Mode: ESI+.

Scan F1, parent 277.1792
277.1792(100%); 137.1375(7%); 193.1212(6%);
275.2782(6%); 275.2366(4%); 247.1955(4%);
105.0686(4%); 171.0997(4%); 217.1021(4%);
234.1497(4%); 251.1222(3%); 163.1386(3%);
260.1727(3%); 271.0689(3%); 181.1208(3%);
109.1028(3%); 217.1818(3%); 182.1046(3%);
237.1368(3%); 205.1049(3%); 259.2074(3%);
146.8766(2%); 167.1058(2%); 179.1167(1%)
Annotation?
Best ion formula, uncertain: C15H26NaO3+. A better scan would help confirm this. Retention 4.8 min.

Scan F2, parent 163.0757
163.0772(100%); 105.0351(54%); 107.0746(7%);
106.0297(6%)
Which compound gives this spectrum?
Best ion formula, uncertain: C10H11O2+. May be an in-source fragment. Confidence 0.62. Retention 4.7 min.
Annotated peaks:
m/z 163.0772 C10H11O2+ (precursor)
m/z 105.0351 C7H5O+

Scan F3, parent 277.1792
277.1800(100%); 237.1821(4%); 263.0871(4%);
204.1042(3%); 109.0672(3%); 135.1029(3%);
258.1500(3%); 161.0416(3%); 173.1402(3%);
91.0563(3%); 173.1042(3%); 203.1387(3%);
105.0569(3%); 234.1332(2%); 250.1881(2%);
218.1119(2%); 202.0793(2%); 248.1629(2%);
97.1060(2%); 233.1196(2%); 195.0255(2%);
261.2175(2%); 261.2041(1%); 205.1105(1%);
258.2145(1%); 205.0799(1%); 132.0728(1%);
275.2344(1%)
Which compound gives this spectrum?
Best ion formula, uncertain: C15H26NaO3+. A better scan would help confirm this. Retention 4.8 min.

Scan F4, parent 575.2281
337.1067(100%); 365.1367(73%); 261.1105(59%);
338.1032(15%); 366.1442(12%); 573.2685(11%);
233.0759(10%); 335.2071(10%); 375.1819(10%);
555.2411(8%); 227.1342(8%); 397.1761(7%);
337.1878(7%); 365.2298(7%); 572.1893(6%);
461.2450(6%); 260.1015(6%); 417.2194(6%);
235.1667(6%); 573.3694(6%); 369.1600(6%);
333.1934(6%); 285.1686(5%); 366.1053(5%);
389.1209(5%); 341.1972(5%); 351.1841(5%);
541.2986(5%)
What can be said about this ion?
Ion C31H36NaO9+, likely [M+Na]+ of C31H36O9; structure open. Confidence 0.74. Retention 4.7 min.
Annotated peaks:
m/z 417.2194 C29H30NaO+
m/z 369.1600 C29H21+
m/z 351.1841 C19H27O6+
m/z 337.1878 C15H29O8+
m/z 333.1934 C16H29O7+
m/z 235.1667 C13H24NaO2+

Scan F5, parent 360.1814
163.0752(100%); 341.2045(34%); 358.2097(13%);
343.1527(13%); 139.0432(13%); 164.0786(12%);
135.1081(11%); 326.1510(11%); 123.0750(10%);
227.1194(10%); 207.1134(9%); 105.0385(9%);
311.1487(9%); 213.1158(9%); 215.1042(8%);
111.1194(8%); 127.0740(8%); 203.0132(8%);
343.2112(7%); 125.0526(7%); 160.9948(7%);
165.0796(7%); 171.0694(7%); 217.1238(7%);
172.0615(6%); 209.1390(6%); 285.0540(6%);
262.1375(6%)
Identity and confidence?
Ion C20H26NO5+, likely [M+H]+ of C20H25NO5; structure open. A better scan would help confirm this. Confidence 0.71. Retention 4.8 min.
Annotated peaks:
m/z 343.1527 C20H23O5+
m/z 217.1238 C14H17O2+
m/z 172.0615 C7H10NO4+
m/z 163.0752 C10H11O2+
m/z 127.0740 C7H11O2+

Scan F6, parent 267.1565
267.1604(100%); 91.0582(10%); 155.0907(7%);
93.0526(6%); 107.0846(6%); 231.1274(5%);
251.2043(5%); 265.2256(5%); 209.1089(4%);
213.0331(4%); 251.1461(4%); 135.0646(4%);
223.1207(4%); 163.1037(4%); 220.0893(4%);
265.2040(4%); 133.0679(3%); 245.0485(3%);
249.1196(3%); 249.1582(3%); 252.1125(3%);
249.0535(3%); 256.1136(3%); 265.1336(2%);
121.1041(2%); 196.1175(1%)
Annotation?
Best ion formula, uncertain: C15H23O4+. A better scan would help confirm this. Retention 4.8 min.

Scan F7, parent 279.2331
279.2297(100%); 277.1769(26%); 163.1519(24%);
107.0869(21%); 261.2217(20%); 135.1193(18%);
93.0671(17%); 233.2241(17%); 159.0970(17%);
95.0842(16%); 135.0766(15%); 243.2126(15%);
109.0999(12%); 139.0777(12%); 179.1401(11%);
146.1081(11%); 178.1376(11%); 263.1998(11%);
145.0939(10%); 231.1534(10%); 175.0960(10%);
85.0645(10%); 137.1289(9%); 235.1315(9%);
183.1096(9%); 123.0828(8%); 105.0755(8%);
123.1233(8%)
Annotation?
Best ion formula, uncertain: C18H31O2+. Retention 4.9 min.

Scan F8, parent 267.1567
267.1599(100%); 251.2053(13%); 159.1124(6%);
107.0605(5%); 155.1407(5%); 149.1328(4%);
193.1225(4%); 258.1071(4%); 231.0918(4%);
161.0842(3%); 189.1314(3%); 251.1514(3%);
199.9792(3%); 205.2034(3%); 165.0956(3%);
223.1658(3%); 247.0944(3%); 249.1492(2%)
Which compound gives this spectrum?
Best ion formula, uncertain: C15H23O4+. A better scan would help confirm this. Retention 4.7 min.

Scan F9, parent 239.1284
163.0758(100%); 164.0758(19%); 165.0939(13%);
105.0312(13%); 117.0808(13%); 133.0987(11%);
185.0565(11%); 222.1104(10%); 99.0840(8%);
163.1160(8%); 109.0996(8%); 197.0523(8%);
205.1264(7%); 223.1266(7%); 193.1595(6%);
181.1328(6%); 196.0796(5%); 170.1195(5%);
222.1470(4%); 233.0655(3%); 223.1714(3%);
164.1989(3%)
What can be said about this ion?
Ion C13H19O4+, likely [M+H]+ of C13H18O4; structure open. Likely class: Benzene and substituted derivatives. A better scan would help confirm this. Confidence 0.92. Retention 4.8 min.
Annotated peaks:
m/z 163.0758 C10H11O2+
m/z 109.0996 C8H13+
Possible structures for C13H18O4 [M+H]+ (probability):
1-(2-hydroxypropoxy)propan-2-yl benzoate, CC(O)COCC(C)OC(=O)c1ccccc1, p=0.30
3-(3-hydroxypropoxy)propyl benzoate, O=C(OCCCOCCCO)c1ccccc1, p=0.11
2-(2-hydroxypropoxy)propyl benzoate, CC(O)COC(C)COC(=O)c1ccccc1, p=0.05
1-(1-hydroxypropan-2-yloxy)propan-2-yl benzoate, CC(CO)OCC(C)OC(=O)c1ccccc1, p=0.05
2-(1-hydroxypropan-2-yloxy)propyl benzoate, CC(CO)OC(C)COC(=O)c1ccccc1, p=0.03
something else, p=0.46

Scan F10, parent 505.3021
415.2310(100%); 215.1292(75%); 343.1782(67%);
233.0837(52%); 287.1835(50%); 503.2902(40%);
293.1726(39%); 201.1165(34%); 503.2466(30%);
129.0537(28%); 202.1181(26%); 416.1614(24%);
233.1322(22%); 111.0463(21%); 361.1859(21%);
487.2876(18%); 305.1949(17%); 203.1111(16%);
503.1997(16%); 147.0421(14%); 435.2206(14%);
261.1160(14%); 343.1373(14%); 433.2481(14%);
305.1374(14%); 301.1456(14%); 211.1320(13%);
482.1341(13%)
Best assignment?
Ranked ion formulas (unconfirmed): C26H41N4O6+ (score 0.10, explains 80%). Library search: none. Retention 4.7 min.

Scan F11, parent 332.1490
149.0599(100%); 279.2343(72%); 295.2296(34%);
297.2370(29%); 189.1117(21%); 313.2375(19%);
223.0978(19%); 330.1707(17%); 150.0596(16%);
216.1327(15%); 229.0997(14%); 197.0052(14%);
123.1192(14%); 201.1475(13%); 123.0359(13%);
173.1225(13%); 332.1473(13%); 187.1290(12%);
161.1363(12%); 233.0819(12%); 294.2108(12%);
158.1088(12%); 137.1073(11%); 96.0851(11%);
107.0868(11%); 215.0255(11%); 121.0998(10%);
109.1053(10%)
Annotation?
Best ion formula, uncertain: C18H22NO5+. A better scan would help confirm this. Much of the strong signal is not assigned to this ion. Retention 4.8 min.

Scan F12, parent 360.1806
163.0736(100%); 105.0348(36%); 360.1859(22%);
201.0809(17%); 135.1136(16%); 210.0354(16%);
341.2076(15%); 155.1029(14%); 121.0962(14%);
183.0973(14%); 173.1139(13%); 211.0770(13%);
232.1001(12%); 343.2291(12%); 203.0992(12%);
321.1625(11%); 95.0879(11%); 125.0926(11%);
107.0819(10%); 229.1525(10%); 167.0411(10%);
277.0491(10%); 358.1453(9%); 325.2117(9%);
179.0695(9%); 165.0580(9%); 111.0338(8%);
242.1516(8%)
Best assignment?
Best ion formula, uncertain: C20H26NO5+. A better scan would help confirm this. Much of the strong signal is not assigned to this ion. Retention 4.7 min.

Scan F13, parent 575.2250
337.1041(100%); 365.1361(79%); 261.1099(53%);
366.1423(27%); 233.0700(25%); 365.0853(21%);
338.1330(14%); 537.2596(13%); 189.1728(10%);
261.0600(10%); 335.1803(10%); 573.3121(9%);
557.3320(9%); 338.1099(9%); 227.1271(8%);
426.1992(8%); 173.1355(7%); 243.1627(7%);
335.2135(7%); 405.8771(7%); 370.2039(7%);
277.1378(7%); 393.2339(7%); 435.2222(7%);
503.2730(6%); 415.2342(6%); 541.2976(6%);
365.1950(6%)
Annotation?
Ion C31H36NaO9+, likely [M+Na]+ of C31H36O9; structure open. A better scan would help confirm this. Confidence 0.74. Retention 4.8 min.

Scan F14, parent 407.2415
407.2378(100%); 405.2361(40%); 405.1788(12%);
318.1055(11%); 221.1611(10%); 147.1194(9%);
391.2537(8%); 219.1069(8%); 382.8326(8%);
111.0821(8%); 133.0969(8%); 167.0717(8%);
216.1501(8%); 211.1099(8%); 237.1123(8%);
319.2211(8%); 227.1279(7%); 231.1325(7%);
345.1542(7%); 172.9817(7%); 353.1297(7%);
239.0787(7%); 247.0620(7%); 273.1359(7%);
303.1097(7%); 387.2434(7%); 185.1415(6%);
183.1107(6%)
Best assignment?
By mass alone: 111.0821 C7H11O+. No confident formula. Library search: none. Retention 4.7 min.

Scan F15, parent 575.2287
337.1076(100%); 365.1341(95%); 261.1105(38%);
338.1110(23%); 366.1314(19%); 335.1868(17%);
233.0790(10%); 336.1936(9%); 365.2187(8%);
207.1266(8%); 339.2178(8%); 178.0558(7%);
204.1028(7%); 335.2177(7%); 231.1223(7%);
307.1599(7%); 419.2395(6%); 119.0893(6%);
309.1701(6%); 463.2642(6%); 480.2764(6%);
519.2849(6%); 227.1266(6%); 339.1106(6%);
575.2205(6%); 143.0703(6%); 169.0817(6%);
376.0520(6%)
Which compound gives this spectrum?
Ion C31H36NaO9+, likely [M+Na]+ of C31H36O9; structure open. A better scan would help confirm this. Confidence 0.73. Retention 4.7 min.
Annotated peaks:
m/z 575.2205 C31H36NaO9+ (precursor)
m/z 419.2395 C29H32NaO+
m/z 365.1341 C20H22NaO5+
m/z 169.0817 C7H14NaO3+
m/z 143.0703 C7H11O3+

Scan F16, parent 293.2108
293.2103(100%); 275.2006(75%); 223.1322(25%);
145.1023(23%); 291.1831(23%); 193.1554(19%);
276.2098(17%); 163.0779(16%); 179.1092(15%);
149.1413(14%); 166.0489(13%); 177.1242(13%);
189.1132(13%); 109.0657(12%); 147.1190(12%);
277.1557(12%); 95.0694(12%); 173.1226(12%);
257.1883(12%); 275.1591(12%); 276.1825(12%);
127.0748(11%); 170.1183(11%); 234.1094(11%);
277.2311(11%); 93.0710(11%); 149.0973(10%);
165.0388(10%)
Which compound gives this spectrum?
Best ion formula, uncertain: C18H29O3+. Retention 4.9 min.

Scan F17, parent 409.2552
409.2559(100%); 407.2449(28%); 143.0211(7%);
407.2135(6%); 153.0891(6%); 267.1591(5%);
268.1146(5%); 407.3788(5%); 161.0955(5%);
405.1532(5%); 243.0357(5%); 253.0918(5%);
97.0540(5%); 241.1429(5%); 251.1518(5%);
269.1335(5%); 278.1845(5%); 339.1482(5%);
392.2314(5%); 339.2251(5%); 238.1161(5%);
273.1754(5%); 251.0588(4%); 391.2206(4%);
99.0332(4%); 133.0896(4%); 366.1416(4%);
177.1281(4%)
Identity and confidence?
Neutral losses: NH3 to 392.2314. No confident formula. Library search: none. Retention 4.9 min.

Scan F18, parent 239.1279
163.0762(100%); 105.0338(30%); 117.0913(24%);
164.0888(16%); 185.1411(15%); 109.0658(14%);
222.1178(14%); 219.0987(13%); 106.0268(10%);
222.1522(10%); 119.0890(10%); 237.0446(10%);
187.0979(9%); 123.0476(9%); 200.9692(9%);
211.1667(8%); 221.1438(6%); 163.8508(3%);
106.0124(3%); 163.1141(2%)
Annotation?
Ion C13H19O4+, likely [M+H]+ of C13H18O4; structure open. Likely class: Benzene and substituted derivatives. A better scan would help confirm this. Confidence 0.89. Retention 4.7 min.
Annotated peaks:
m/z 187.0979 C9H15O4+
m/z 163.0762 C10H11O2+
m/z 117.0913 C6H13O2+
m/z 109.0658 C7H9O+
m/z 105.0338 C7H5O+

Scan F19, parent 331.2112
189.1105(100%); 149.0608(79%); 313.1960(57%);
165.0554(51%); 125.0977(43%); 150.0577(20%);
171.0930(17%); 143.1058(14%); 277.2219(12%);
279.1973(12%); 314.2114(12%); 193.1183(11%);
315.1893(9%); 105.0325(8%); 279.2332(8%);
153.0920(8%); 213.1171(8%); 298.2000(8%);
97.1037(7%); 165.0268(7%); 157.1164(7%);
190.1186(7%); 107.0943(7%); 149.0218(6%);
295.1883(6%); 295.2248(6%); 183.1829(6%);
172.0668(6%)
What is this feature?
Ion C17H31O6+, likely [M+H]+ of C17H30O6; structure open. A better scan would help confirm this. Confidence 0.91. Retention 4.7 min.
Annotated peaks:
m/z 295.1883 C17H27O4+
m/z 189.1105 C9H17O4+
m/z 165.0554 C9H9O3+
m/z 153.0920 C9H13O2+
m/z 149.0608 C9H9O2+
m/z 149.0218 C8H5O3+
m/z 143.1058 C8H15O2+
m/z 125.0977 C8H13O+
m/z 105.0325 C7H5O+

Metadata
Organism: Homo sapiens
Acquired on: maXis
Clinical group: deceased
Method: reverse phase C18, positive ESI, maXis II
Extract: 80% methanol
Material: skin swab
Treatment: decomposition of donor body outdoors
Project: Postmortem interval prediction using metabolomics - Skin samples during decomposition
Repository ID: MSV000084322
